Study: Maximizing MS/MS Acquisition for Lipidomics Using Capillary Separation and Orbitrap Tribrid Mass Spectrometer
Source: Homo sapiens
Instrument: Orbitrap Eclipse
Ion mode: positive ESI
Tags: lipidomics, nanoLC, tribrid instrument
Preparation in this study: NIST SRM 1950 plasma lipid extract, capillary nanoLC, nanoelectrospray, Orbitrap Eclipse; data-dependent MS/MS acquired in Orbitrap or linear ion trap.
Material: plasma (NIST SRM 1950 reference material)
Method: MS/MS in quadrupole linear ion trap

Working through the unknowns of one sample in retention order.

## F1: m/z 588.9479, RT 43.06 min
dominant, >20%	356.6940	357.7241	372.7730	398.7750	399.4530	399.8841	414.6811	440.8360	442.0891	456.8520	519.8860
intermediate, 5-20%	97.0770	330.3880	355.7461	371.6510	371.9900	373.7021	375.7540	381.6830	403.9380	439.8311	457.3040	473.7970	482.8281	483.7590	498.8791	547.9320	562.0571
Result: Likely inorganic or metal-containing ion. Estimated probability 0.65.

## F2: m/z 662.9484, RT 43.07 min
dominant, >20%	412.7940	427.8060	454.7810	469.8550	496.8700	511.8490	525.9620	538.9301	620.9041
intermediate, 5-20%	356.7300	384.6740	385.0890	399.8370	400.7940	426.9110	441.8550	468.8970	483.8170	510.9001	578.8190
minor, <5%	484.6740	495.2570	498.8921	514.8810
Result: Likely inorganic or metal-containing ion. Estimated probability 0.65.

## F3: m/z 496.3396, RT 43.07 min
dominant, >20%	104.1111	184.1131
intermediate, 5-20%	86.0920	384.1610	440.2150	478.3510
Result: Tentative composition C24H51NO7P+.

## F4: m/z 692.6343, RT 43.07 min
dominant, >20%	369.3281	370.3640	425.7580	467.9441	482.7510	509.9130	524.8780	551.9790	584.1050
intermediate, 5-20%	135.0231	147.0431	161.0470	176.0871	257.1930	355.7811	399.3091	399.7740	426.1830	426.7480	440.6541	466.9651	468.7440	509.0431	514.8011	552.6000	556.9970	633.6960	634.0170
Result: Tentative composition C47H82NO2+. Some main peaks are unassigned, so the spectrum may be mixed.

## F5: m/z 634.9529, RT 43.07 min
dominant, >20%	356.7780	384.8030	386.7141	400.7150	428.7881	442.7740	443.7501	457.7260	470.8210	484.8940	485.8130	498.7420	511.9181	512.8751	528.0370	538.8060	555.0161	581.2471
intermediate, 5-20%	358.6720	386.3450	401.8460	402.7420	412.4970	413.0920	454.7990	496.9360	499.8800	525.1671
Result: Likely inorganic or metal-containing ion. Estimated probability 0.65.

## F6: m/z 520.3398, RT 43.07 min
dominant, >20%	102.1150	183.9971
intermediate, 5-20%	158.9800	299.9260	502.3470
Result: Tentative composition C26H51NO7P+. A better scan would help confirm this. Some main peaks are unassigned, so the spectrum may be mixed.

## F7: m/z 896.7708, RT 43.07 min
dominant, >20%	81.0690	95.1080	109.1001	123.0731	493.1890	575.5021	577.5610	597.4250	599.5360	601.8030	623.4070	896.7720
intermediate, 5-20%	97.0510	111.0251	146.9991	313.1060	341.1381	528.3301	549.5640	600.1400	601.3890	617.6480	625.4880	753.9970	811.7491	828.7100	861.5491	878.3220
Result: Likely formula C57H98O6 ([M+NH4]+, ion C57H102NO6+).

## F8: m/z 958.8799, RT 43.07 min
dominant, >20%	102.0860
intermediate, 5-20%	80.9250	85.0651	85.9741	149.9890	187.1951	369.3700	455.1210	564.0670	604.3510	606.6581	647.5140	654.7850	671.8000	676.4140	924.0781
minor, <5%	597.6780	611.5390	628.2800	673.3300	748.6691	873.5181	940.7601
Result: Tentative composition C61H116NO6+.

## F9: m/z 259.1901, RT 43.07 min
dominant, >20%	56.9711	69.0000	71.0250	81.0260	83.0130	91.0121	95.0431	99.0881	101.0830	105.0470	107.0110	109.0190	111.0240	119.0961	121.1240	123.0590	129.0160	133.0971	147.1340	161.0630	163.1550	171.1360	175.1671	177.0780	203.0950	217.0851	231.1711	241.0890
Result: No confident formula. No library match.

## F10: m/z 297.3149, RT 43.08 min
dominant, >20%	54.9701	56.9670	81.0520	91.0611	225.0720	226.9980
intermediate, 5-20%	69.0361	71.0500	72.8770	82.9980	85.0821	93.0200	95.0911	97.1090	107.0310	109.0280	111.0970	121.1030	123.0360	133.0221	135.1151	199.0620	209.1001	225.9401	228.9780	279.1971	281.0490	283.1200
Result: No confident formula. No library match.

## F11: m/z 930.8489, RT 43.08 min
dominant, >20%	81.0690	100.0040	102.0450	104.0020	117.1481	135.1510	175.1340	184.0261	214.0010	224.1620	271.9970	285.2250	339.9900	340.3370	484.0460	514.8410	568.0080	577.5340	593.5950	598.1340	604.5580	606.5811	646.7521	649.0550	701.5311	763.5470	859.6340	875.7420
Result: Tentative composition C59H112NO6+.

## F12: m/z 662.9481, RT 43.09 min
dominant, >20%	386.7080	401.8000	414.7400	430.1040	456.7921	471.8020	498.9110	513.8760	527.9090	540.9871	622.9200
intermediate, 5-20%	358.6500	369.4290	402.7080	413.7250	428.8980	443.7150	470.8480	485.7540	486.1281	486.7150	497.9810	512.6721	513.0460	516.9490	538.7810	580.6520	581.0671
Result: Likely inorganic or metal-containing ion. Estimated probability 0.65.

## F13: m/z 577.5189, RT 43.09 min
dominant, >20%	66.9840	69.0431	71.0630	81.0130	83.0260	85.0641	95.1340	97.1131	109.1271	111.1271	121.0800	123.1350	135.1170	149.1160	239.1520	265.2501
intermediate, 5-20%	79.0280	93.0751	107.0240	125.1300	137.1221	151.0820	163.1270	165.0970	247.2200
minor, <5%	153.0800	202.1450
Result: Tentative composition C37H69O4+.

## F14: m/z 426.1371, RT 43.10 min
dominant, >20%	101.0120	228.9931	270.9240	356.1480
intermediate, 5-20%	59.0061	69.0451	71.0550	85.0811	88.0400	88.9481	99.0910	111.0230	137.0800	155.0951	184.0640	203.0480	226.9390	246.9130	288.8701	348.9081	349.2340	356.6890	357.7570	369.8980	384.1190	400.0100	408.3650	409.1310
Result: No confident formula. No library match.

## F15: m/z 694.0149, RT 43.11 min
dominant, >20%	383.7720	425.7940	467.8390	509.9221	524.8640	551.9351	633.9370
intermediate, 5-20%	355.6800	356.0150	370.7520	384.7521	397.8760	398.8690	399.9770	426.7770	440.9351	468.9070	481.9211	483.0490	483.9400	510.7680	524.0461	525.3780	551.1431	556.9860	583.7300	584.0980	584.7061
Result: Likely inorganic or metal-containing ion. Estimated probability 0.65.

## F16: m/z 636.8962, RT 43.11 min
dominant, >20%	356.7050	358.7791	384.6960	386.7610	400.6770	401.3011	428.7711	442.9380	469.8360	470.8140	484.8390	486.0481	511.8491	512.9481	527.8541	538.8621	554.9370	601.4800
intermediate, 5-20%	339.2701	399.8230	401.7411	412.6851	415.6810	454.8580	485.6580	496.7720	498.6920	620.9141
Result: Likely inorganic or metal-containing ion. Estimated probability 0.65.

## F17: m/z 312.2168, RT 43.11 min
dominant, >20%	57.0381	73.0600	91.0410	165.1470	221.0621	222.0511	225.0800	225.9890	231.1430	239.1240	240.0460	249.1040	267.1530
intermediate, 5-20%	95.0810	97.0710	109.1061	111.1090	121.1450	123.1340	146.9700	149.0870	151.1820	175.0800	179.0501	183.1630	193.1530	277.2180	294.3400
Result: Tentative composition C17H30NO4+. Some main peaks are unassigned, so the spectrum may be mixed.

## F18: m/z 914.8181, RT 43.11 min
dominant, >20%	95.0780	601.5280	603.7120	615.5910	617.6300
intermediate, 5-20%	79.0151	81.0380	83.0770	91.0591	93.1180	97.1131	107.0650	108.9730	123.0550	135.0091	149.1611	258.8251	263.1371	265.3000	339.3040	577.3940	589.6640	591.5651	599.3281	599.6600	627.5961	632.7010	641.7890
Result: Tentative composition C58H108NO6+.

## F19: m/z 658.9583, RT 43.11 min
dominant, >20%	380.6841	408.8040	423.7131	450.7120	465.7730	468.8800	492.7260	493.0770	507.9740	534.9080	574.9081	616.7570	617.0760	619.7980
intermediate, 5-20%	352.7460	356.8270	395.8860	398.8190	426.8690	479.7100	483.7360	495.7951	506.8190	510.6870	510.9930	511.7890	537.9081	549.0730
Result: Likely inorganic or metal-containing ion. Estimated probability 0.65.
